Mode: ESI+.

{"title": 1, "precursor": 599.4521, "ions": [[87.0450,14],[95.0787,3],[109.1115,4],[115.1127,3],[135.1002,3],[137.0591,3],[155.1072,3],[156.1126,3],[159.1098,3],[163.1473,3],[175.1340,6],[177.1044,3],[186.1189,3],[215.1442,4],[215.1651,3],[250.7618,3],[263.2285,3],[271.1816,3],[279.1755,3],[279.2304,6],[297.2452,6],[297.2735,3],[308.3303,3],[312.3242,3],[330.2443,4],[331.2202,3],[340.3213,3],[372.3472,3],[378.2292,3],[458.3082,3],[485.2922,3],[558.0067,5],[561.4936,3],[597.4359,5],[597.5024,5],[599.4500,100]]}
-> Best ion formula, uncertain: C32H64NaO8+. This ion alone may not settle the call. Retention time: 8.6 min.

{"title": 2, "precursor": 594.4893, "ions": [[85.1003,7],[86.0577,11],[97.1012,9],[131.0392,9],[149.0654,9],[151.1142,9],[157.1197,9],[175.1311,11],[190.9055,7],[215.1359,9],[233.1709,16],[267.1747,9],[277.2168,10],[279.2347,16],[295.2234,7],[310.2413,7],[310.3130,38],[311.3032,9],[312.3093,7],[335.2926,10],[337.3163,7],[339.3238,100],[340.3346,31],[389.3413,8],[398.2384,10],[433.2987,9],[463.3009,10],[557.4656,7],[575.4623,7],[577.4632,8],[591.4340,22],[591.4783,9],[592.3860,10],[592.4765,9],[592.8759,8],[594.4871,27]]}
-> Best ion formula, uncertain: C32H68NO8+. This scan alone may not settle the call. Some main peaks are unassigned, so the spectrum may be mixed. Retention time: 8.7 min.

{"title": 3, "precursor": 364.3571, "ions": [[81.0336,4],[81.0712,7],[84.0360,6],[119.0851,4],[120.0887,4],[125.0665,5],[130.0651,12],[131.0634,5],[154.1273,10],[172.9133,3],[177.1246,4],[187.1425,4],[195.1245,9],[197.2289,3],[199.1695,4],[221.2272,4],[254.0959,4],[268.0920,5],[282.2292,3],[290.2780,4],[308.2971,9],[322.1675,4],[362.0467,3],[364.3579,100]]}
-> Best ion formula, uncertain: C24H46NO+. Retention time: 8.7 min.

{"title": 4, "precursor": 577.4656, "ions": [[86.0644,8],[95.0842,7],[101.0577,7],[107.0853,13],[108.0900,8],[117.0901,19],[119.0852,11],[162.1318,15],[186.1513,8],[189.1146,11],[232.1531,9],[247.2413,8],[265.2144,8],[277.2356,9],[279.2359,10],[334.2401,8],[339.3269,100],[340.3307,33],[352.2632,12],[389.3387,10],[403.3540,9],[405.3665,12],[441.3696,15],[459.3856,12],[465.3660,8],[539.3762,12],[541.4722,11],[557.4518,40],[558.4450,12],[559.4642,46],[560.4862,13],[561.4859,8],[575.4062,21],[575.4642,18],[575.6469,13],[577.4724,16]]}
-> Best ion formula, uncertain: C32H65O8+. This scan alone may not settle the call. Some main peaks are unassigned, so the spectrum may be mixed. Retention time: 8.7 min.

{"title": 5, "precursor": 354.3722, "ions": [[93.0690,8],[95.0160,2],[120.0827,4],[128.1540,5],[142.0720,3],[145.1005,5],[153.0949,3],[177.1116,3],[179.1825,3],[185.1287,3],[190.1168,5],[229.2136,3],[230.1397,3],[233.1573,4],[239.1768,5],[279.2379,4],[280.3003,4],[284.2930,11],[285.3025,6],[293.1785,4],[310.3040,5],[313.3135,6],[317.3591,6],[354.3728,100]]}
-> Best ion formula, uncertain: C23H48NO+. Retention time: 8.7 min.

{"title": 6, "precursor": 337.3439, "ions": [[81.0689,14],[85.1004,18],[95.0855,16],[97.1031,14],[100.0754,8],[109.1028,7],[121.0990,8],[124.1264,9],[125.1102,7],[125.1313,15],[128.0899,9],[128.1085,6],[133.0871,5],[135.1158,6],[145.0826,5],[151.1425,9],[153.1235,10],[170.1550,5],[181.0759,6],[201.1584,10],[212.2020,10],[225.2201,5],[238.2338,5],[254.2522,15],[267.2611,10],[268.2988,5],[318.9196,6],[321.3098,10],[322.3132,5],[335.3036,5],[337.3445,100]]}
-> Best ion formula, uncertain: C23H45O+. This scan alone may not settle the call. Retention time: 8.7 min.

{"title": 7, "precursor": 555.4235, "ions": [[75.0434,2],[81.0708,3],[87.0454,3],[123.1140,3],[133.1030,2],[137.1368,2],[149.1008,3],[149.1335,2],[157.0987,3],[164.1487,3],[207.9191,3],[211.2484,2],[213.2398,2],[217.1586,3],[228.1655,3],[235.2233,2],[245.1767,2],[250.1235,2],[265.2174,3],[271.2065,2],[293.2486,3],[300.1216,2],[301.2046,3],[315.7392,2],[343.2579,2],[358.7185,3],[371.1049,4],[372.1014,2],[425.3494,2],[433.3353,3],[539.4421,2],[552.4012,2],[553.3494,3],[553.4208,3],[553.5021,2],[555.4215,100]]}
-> The ion is C30H60NaO7+. This scan alone may not settle the call. Retention time: 8.7 min.

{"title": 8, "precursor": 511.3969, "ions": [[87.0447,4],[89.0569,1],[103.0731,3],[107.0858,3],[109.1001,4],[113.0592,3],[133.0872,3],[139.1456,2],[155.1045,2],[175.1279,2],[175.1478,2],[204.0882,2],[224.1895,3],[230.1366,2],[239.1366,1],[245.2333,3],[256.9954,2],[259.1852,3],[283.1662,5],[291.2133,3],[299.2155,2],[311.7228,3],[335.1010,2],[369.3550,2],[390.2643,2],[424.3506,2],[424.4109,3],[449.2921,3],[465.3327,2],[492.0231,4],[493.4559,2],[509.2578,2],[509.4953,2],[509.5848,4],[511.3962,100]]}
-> Best ion formula, uncertain: C28H56NaO6+. This scan alone may not settle the call. Retention time: 8.7 min.

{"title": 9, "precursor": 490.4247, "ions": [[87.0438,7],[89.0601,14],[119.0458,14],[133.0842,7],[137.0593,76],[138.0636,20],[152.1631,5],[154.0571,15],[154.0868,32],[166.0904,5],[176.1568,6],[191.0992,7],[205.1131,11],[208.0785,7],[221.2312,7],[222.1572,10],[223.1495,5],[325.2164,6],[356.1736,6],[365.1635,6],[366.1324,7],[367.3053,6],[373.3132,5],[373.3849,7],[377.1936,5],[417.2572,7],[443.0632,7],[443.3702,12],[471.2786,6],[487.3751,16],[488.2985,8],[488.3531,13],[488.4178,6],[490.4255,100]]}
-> C31H56NO3+; most likely C31H55NO3 as [M+H]+. No structure assigned. Likely class: Phenols. Estimated probability 0.81. Retention time: 8.8 min.
Possible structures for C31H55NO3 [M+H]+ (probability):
  N-[2-(3,4-dihydroxyphenyl)ethyl]tricosanamide, CCCCCCCCCCCCCCCCCCCCCCC(=O)NCCc1ccc(O)c(O)c1 (in silico): 21%
  CCCCCCCCCCCCCCCCCCCCCCC(=O)NCc1ccc(O)c(OC)c1 (in silico): 3%
  none of these: 76%
Assigned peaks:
  m/z 490.4255 C31H56NO3+ (precursor)
  m/z 154.0868 C8H12NO2+
  m/z 137.0593 C8H9O2+
  m/z 87.0438 C4H7O2+

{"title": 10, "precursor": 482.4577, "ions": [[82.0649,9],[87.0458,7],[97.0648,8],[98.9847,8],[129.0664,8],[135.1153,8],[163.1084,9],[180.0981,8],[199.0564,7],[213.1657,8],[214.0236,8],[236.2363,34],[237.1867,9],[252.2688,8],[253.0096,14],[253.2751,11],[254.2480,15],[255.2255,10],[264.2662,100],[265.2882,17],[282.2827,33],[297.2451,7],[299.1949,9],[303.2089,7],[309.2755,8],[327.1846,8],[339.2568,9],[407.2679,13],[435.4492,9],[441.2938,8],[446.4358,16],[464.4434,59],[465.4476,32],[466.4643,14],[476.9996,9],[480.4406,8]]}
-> Best ion formula, uncertain: C30H60NO3+. This ion alone may not settle the call. Estimated probability 0.61. Retention time: 8.8 min.
Assigned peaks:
  m/z 464.4434 C30H58NO2+ (loss of H2O)
  m/z 446.4358 C30H56NO+ (loss of 2 H2O)
  m/z 265.2882 C19H37+
  m/z 264.2662 C18H34N+
  m/z 254.2480 C16H32NO+
  m/z 252.2688 C17H34N+
  m/z 236.2363 C16H30N+
  m/z 135.1153 C10H15+
  m/z 97.0648 C6H9O+
  m/z 82.0649 C5H8N+

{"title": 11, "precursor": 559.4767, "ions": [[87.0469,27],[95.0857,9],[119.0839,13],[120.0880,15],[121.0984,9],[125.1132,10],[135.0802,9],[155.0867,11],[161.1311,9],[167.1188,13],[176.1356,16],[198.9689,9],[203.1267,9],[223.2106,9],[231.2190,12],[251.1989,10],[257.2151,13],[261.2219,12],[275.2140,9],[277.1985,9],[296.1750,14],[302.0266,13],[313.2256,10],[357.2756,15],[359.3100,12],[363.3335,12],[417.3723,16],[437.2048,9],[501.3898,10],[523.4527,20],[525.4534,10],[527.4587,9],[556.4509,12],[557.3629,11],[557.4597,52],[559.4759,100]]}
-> Neutral losses: 2 H2O to 523.4527. Low-mass fragments fit 95.0857 C7H11+. No formula scored well. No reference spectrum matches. Retention time: 8.8 min.

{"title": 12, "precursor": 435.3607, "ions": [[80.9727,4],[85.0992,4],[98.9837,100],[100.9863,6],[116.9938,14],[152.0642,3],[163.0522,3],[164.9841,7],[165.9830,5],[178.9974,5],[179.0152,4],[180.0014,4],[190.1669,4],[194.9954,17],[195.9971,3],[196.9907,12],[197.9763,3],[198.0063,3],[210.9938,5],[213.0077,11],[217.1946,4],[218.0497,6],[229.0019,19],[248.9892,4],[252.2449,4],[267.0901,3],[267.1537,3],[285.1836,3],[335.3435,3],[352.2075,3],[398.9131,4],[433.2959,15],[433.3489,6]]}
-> [M+H]+ of C24H51O4P; best candidate, uncertain: Tris(2-ethylhexyl)phosphate, CCCCC(CC)COP(=O)(OCC(CC)CCCC)OCC(CC)CCCC. Likely class: Organic phosphoric acids and derivatives. Estimated probability 0.58. Retention time: 8.8 min.
Possible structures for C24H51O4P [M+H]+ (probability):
  Tris(2-ethylhexyl)phosphate, CCCCC(CC)COP(=O)(OCC(CC)CCCC)OCC(CC)CCCC: 58%
  none of these: 42%
Assigned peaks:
  m/z 98.9837 H4O4P+
  m/z 80.9727 H2O3P+

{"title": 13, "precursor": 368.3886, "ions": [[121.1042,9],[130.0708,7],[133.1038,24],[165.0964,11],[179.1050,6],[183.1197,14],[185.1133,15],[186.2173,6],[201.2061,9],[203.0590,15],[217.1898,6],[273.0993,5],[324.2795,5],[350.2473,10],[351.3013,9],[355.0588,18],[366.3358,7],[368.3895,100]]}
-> Best ion formula, uncertain: C24H50NO+. This scan alone may not settle the call. Some main peaks are unassigned, so the spectrum may be mixed. Retention time: 8.9 min.

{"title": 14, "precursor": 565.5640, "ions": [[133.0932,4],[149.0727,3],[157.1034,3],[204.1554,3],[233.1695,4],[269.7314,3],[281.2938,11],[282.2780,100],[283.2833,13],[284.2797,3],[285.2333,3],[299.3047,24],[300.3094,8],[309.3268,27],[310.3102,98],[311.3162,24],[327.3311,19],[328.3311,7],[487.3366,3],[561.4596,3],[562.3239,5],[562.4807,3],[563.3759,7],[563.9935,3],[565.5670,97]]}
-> Likely N-[2-(hexadecanoylamino)ethyl]octadecanamide, CCCCCCCCCCCCCCCCCC(=O)NCCNC(=O)CCCCCCCCCCCCCCC or a close isomer (C36H72N2O2, [M+H]+). Estimated probability 0.71. Retention time: 8.9 min.
Possible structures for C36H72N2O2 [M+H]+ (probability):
  N-[2-(hexadecanoylamino)ethyl]octadecanamide, CCCCCCCCCCCCCCCCCC(=O)NCCNC(=O)CCCCCCCCCCCCCCC: 71%
  none of these: 29%
Assigned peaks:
  m/z 565.5670 C36H73N2O2+ (precursor)
  m/z 310.3102 C20H40NO+
  m/z 309.3268 C20H41N2+
  m/z 299.3047 C18H39N2O+
  m/z 282.2780 C18H36NO+
  m/z 281.2938 C18H37N2+

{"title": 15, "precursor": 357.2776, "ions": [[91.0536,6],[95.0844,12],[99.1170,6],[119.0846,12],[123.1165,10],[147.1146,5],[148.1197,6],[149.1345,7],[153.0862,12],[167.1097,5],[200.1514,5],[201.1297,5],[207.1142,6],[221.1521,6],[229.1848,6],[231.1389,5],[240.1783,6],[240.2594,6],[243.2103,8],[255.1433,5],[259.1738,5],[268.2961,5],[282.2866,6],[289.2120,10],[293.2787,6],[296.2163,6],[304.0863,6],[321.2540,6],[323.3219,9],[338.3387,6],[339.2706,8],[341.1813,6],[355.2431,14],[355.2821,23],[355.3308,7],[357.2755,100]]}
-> Best ion formula, uncertain: C24H37O2+. Retention time: 8.9 min.

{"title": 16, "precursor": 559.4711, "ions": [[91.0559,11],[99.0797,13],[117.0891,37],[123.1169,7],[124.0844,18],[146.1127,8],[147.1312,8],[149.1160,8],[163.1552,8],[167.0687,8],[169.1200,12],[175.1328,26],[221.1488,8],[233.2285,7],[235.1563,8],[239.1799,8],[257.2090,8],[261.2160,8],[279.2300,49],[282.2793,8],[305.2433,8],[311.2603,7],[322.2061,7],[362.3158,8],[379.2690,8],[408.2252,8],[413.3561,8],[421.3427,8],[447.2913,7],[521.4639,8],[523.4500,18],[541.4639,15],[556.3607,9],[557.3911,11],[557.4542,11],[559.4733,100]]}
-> Best ion formula, uncertain: C36H63O4+. Retention time: 9.0 min.

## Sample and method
Species: Homo sapiens
MS platform: maXis impact HD
Sample: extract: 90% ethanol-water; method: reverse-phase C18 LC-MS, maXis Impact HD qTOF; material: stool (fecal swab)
Study: American Gut Phase 1 - Metabolomics
Repository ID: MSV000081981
